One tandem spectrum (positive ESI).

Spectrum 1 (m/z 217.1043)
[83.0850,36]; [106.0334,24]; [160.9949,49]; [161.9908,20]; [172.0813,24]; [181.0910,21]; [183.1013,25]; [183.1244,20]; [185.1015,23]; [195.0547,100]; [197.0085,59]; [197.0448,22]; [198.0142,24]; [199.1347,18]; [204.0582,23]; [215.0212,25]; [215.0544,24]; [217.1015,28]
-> Losses from the precursor: CH3NO to 172.0813. RT = 275 s

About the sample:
Sample origin: Homo sapiens
MS platform: maXis
Study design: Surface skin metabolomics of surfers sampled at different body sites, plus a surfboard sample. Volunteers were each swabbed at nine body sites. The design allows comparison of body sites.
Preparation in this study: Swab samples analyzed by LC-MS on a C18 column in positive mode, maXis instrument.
Run details: method: C18 column, positive mode, maXis; material: skin swab, foot
Title: Surferbiome London
